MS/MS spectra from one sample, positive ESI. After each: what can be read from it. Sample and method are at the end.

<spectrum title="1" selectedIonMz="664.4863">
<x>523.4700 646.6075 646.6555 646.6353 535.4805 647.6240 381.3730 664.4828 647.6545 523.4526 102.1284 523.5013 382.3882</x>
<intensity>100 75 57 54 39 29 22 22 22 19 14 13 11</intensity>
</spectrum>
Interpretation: Tentative composition C35H71NO8P+. A better scan would help confirm this. Retention time: 646 s.

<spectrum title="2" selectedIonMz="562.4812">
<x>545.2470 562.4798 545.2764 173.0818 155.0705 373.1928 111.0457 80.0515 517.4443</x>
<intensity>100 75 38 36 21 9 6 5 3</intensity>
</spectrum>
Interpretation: The ion is C33H65NNaO4+. Another ion of the same compound would help confirm this. Retention time: 647 s.

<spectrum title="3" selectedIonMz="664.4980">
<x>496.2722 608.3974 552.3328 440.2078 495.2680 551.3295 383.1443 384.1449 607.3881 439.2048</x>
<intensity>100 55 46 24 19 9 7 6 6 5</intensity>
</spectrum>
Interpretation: Tentative composition C35H71NO8P+. A better scan would help confirm this. Much of the strong signal is not assigned to this ion. Retention time: 653 s.

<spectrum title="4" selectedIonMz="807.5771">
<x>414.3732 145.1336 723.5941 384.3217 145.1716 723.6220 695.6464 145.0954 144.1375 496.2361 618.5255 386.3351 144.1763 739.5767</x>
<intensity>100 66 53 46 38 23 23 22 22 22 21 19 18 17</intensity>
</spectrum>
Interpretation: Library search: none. No confident formula. Low-mass fragments fit 145.1716 C8H21N2+, 144.1763 C9H22N+. Retention time: 655 s.

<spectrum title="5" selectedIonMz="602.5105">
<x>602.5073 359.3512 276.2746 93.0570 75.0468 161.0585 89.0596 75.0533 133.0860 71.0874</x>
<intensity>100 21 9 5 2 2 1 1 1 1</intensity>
<ann>"C36H69NNaO4+ (precursor)" "C22H47O3+" "" "" "" "C8H10NaO2+" "" "" "" ""</ann>
</spectrum>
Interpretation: A weak lead: Cer 36:2;O3, C36H69NO4, [M+Na]+. Another ion of the same compound would help confirm this. Retention time: 668 s.

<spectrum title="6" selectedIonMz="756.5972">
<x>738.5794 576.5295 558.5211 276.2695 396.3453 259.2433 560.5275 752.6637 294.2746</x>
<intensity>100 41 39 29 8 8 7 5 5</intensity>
<ann>"" "" "" "C19H34N+" "C24H46NO3+" "C19H31+" "" "" ""</ann>
</spectrum>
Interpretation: The ion is C43H82NO9+. Likely class: Sphingolipids. Retention time: 674 s.

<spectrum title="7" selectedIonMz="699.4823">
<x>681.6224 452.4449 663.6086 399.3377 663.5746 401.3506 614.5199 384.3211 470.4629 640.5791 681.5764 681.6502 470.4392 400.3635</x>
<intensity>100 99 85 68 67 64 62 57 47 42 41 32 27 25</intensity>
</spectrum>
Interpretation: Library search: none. No confident formula. Retention time: 676 s.

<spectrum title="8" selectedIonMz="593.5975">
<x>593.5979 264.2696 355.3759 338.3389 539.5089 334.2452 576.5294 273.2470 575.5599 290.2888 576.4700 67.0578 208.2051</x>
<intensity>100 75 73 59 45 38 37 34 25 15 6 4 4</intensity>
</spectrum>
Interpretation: Tentative composition C38H77N2O2+. A better scan would help confirm this. Retention time: 678 s.

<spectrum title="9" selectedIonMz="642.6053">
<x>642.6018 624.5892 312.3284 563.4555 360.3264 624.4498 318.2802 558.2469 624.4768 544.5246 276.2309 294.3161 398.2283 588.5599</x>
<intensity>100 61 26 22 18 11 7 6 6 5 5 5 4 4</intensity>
<ann>"C39H80NO5+ (precursor)" "C39H78NO4+ (loss of H2O)" "C20H42NO+" "" "" "" "C21H36NO+" "" "" "" "C18H30NO+" "C20H40N+" "" "C35H74NO5+ (loss of C4H6)"</ann>
</spectrum>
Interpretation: C39H80NO5+; most likely C39H79NO5 as [M+H]+. No structure assigned. Likely class: Sphingolipids. Retention time: 703 s.

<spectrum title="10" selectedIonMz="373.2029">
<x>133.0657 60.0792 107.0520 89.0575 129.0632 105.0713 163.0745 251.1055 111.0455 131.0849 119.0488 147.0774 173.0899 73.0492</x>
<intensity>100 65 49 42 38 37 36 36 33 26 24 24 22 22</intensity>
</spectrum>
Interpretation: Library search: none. No confident formula. Low-mass fragments fit 111.0455 C6H7O2+. Retention time: 712 s.

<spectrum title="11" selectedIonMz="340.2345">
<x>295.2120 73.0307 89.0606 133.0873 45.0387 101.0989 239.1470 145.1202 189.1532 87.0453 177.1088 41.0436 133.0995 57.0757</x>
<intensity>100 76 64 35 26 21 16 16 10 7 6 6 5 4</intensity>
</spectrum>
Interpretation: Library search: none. No confident formula. Precursor loses CH3NO to 295.2120. Low-mass fragments fit 89.0606 C4H9O2+, 87.0453 C4H7O2+. Retention time: 714 s.

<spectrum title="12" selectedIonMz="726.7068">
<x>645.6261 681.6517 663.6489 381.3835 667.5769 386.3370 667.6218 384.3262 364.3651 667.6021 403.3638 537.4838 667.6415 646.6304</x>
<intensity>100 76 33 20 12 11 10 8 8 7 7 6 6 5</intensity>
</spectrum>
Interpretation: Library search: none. Formula candidates: C49H92NO2+, score 0.18. Precursor loses C2H7N to 681.6517. Retention time: 714 s.

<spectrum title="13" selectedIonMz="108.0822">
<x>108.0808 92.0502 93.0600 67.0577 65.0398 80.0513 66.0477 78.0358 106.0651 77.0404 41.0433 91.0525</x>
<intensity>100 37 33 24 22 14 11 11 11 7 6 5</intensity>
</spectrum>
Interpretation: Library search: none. No confident formula. Precursor loses C2H4 to 80.0513, CH5N to 77.0404. Low-mass fragments fit 92.0502 C6H6N+, 65.0398 C5H5+. Retention time: 714 s.

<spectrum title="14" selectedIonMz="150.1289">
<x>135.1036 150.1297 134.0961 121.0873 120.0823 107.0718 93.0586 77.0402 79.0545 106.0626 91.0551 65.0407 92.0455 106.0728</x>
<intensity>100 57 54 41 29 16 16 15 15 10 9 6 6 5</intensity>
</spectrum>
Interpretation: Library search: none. No confident formula. Low-mass fragments fit 91.0551 C7H7+, 79.0545 C6H7+. Retention time: 714 s.

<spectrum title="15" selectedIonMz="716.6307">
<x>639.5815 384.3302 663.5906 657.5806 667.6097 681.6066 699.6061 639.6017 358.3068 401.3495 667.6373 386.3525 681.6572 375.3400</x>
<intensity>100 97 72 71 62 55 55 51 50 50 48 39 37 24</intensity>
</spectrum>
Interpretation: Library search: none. Formula candidates: C44H82N3O4+, score 0.20. Precursor loses NH3 to 699.6061. Retention time: 716 s.

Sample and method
Source given for the study: unidentified soil organisms
Mass spectrometer: TripleTOF 5600
Sample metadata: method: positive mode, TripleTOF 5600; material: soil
Data set: Nitrogen deposition soil samples
Keywords: untargeted soil metabolomics
